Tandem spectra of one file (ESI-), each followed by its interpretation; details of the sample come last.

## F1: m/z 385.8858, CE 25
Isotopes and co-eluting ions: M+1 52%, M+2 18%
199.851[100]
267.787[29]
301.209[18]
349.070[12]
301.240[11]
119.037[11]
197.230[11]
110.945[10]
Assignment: Likely inorganic or metal-containing ion. Estimated probability 0.80. It comes off at 0.9 min.

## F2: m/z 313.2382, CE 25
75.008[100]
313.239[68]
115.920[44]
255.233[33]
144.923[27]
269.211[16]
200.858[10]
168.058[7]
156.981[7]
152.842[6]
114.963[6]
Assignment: C18H33O4-; most likely C18H34O4 as [M-H]-. No structure assigned. The spectrum may be mixed. It comes off at 0.9 min.

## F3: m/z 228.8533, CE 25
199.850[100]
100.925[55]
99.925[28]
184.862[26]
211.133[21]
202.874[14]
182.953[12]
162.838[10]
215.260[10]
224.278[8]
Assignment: Likely inorganic or metal-containing ion. Estimated probability 0.80. The spectrum may be mixed. It comes off at 0.9 min.

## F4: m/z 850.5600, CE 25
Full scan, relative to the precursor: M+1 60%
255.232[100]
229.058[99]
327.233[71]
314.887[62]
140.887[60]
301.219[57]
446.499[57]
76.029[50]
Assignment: A weak lead: PC 38:6, C46H80NO8P, [M+HCOO]-. It comes off at 0.9 min.

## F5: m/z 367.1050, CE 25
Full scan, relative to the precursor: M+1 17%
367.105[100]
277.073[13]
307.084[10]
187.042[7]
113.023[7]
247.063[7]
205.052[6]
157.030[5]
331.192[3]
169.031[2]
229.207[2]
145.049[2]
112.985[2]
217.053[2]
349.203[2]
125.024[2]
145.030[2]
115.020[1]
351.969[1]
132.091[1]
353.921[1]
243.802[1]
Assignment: Losses from the precursor: C2H4O2 to 307.084, C6H10O5 to 205.052, C6H12O6 to 187.042. It comes off at 1.1 min.

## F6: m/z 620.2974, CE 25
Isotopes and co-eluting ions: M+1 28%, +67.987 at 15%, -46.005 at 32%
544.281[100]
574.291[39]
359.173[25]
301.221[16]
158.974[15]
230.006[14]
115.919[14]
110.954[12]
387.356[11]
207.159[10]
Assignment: Best ion formula, uncertain: C26H46N5O10S-. Estimated probability 0.79. It comes off at 1.2 min.
Peak assignments: 158.974: C3HN3O3S-•; 301.221: C17H33O2S-; 544.281: C24H42N5O7S- loss of C2H4O3; 574.291: C25H44N5O8S- loss of CH2O2

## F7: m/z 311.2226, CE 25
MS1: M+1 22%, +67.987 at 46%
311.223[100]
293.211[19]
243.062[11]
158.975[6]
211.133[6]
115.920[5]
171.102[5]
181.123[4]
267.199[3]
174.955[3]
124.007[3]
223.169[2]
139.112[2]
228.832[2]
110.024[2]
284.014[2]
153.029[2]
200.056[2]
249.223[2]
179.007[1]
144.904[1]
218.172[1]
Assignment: C18H31O4-; most likely C18H32O4 as [M-H]-. No structure assigned. It comes off at 1.2 min.

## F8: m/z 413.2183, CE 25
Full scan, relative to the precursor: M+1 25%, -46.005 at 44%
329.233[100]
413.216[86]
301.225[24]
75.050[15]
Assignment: Best ion formula, uncertain: C21H33O8-. Estimated probability 0.52. It comes off at 1.2 min.
Peak assignments: 329.233: C18H33O5- loss of C3O3; 413.216: precursor

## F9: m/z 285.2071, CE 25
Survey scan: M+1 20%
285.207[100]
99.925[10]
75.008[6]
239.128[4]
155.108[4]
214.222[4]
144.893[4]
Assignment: C16H29O4-; most likely C16H30O4 as [M-H]-. No structure assigned. It comes off at 1.3 min.

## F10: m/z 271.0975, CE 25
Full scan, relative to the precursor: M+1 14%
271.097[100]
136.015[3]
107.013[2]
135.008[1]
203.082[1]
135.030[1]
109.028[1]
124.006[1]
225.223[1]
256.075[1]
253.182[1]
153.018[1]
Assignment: [M-H]- of C16H16O4; best candidate, uncertain: Angolensin (r), COc1ccc(C(C)C(=O)c2ccc(O)cc2O)cc1. It comes off at 1.3 min.

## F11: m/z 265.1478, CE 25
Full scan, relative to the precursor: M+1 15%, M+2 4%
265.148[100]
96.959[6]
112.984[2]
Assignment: Best ion formula, uncertain: C12H25O4S-. A better scan would help confirm this. It comes off at 1.3 min.

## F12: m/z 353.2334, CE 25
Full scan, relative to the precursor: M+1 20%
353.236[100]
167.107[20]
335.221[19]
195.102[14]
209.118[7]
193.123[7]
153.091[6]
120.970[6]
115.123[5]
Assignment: C20H33O5-; most likely C20H34O5 as [M-H]-. No structure assigned. Estimated probability 0.94. It comes off at 1.3 min.
Peak assignments: 153.091: C9H13O2-; 167.107: C10H15O2- loss of C10H18O3; 193.123: C12H17O2- loss of C8H16O3; 195.102: C11H15O3- loss of C9H18O2; 209.118: C12H17O3- loss of C8H16O2; 353.236: precursor

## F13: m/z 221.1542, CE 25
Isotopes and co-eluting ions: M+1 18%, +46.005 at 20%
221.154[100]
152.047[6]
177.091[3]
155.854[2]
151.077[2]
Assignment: Ion formula C14H21O2-; adduct and structure open. Possibly formed in the source. It comes off at 1.4 min.

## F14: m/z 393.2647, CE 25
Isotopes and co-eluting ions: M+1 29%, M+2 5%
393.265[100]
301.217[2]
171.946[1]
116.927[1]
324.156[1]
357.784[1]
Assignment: Best ion formula, uncertain: C23H37O5-. It comes off at 1.4 min.

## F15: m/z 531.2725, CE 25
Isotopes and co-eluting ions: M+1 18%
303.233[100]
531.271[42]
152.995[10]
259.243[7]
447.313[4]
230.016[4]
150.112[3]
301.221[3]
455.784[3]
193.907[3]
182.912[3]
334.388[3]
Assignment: A weak lead: LPG 20:4, C26H45O9P, [M-H]-. Estimated probability 0.54. It comes off at 1.4 min.
Peak assignments: 152.995: C3H6O5P-; 259.243: C19H31-; 303.233: C20H31O2-; 531.271: precursor

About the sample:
Sample origin: Mus musculus
Acquired on: Thermo Q Exactive Plus Orbitrap
Sample: time: 3 h NAC; treatment: 24 h fasting then N-acetylcysteine; method: negative mode, reversed phase C18; material: liver; genotype: wild type; chromatography: Reversed phase; ACQUITY UPLC CSH C18 (100 x 2.1mm,1.7um)
Study: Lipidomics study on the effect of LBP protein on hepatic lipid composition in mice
